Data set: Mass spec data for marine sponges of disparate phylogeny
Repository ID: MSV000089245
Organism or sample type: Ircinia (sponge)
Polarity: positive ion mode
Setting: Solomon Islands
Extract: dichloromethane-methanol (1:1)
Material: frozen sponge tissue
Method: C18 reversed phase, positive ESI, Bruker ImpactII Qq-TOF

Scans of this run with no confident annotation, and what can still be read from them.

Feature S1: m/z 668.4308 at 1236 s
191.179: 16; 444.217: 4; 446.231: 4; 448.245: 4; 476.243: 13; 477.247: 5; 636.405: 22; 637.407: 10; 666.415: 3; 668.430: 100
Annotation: Ion C43H58NO5+, likely [M+H]+ of C43H57NO5; structure open. Likely class: Prenol lipids.
Peaks: m/z 668.430 C43H58NO5+ precursor; m/z 636.405 C42H54NO4+ (CH4O lost); m/z 476.243 C29H34NO5+; m/z 448.245 C28H34NO4+; m/z 446.231 C28H32NO4+; m/z 444.217 C28H30NO4+; m/z 191.179 C14H23+

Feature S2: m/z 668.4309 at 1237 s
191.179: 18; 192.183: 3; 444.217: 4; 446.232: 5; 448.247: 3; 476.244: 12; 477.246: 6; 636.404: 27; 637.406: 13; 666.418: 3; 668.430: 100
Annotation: Ion C43H58NO5+, likely [M+H]+ of C43H57NO5; structure open. Likely class: Prenol lipids.
Peaks: m/z 668.430 C43H58NO5+ precursor; m/z 636.404 C42H54NO4+ (CH4O lost); m/z 476.244 C29H34NO5+; m/z 448.247 C28H34NO4+; m/z 446.232 C28H32NO4+; m/z 444.217 C28H30NO4+; m/z 191.179 C14H23+

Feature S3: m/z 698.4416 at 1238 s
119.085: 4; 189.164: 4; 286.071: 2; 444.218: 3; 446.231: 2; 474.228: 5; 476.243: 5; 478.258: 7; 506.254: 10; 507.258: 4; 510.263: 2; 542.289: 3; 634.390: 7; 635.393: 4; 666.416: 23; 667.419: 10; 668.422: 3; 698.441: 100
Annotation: Precursor loses CH4O to 666.416. Low-mass fragments fit 119.085 C9H11+. Formula candidates: C37H65NO9P+ (96% of fragment height). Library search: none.

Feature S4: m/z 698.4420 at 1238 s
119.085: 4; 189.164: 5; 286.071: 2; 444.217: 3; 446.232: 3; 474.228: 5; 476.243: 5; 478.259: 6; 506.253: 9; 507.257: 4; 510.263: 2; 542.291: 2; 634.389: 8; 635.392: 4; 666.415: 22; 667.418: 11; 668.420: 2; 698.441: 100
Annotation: Precursor loses CH4O to 666.415. Low-mass fragments fit 119.085 C9H11+. Formula candidates: C37H65NO9P+ (96% of fragment height). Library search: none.

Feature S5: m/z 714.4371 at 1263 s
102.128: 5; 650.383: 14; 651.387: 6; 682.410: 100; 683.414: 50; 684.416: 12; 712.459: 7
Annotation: Precursor loses CH4O to 682.410. Low-mass fragments fit 102.128 C6H16N+. No confident formula. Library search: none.

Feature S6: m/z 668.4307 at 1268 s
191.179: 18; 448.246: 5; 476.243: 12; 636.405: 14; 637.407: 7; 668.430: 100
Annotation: Ion C43H58NO5+, likely [M+H]+ of C43H57NO5; structure open. A better scan would help confirm this.
Peaks: m/z 668.430 C43H58NO5+ precursor; m/z 636.405 C42H54NO4+ (CH4O lost); m/z 476.243 C29H34NO5+; m/z 448.246 C28H34NO4+; m/z 191.179 C14H23+

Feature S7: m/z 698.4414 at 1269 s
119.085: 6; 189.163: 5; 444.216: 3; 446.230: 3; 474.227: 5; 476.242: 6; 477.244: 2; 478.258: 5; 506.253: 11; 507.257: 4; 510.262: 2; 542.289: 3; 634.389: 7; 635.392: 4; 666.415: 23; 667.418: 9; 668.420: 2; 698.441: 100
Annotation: Precursor loses CH4O to 666.415. Low-mass fragments fit 119.085 C9H11+. Formula candidates: C44H60NO6+ (93% of fragment height). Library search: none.

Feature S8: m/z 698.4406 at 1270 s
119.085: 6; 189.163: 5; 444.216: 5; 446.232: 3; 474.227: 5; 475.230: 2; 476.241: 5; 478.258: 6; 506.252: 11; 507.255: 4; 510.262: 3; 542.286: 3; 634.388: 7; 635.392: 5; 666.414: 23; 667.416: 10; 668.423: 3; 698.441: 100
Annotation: Precursor loses CH4O to 666.414. Formula candidates: C37H65NO9P+ (100% of fragment height). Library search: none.

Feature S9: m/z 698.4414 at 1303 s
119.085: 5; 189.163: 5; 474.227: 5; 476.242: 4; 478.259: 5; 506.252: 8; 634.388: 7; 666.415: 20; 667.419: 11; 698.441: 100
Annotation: Precursor loses CH4O to 666.415. Low-mass fragments fit 119.085 C9H11+. Formula candidates: C37H65NO9P+ (100% of fragment height). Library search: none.

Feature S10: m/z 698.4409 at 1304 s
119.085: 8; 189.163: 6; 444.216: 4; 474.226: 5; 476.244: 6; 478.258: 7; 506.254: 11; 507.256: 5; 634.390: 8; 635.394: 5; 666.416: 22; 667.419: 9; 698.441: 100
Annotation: Precursor loses CH4O to 666.416. Formula candidates: C44H60NO6+ (93% of fragment height); C37H65NO9P+ (100% of fragment height). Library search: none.

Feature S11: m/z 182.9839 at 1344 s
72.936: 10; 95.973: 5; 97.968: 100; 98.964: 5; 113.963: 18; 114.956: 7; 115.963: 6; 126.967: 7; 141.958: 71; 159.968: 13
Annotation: Reads as inorganic or metal-containing ion.

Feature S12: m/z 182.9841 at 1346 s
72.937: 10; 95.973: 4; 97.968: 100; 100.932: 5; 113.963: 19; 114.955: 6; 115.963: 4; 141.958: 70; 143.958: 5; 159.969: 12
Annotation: Reads as inorganic or metal-containing ion.

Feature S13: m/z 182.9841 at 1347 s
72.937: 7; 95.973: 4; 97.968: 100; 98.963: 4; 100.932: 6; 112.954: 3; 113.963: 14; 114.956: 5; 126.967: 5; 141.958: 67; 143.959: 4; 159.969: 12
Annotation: Reads as inorganic or metal-containing ion.

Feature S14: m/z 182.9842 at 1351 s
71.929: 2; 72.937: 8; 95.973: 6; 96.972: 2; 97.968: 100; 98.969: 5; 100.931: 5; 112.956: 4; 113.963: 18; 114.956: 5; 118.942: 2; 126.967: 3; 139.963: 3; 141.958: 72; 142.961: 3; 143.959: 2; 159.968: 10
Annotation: Reads as inorganic or metal-containing ion.

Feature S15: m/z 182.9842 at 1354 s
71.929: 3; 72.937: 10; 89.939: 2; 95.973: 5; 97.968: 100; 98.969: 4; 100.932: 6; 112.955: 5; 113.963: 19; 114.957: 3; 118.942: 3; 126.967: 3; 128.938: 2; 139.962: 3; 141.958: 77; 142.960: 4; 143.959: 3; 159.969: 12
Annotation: Reads as inorganic or metal-containing ion.

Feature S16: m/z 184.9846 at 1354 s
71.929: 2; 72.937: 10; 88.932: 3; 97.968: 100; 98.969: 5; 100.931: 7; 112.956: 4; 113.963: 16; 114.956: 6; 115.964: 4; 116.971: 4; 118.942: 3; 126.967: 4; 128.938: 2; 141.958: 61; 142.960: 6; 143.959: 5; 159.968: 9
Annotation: Reads as inorganic or metal-containing ion.

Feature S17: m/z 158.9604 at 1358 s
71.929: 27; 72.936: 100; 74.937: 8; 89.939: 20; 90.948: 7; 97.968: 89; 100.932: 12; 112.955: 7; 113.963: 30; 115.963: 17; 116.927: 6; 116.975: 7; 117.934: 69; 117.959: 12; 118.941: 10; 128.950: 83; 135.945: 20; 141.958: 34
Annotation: Reads as iron adduct ion (FeC3H5NO3+).

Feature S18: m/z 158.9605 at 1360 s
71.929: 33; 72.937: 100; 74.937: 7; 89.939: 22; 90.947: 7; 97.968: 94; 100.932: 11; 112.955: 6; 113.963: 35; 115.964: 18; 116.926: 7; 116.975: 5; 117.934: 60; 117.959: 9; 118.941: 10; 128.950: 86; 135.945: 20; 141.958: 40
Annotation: Reads as iron adduct ion (FeC3H5NO3+).

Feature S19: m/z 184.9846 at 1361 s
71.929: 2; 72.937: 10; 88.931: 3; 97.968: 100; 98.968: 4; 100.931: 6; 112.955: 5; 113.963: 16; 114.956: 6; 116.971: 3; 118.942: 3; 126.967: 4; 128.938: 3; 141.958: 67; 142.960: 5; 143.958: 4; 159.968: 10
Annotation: Reads as inorganic or metal-containing ion.

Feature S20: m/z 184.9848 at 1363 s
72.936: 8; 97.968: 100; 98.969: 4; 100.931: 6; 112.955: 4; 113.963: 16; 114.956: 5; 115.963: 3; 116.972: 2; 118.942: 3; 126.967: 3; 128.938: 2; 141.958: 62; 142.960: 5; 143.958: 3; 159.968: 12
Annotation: Reads as inorganic or metal-containing ion.

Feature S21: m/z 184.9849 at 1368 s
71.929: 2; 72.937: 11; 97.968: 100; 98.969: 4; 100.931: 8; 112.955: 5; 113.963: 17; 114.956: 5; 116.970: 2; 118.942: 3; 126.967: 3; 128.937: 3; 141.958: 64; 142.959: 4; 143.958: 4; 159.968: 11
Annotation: Reads as inorganic or metal-containing ion.

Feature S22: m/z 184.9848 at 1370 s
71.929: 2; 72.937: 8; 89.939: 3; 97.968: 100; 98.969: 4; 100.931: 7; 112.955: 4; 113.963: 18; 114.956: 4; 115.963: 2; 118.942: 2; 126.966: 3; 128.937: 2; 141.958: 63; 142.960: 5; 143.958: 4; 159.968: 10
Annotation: Reads as inorganic or metal-containing ion.

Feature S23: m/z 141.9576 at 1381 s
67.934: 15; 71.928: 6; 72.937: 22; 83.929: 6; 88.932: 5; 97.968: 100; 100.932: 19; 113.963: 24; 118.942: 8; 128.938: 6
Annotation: Precursor loses CO to 113.963, CO2 to 97.968. No confident formula. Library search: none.

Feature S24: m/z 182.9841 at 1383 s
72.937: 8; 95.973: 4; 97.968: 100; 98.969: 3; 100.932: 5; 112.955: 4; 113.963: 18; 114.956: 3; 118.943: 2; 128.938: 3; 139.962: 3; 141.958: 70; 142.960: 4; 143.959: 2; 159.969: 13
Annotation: Reads as inorganic or metal-containing ion.

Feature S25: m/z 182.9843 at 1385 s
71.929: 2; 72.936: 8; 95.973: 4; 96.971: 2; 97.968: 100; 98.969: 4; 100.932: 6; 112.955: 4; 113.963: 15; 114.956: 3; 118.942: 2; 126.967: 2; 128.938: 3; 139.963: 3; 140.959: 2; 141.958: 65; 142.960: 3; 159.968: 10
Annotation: Reads as inorganic or metal-containing ion.
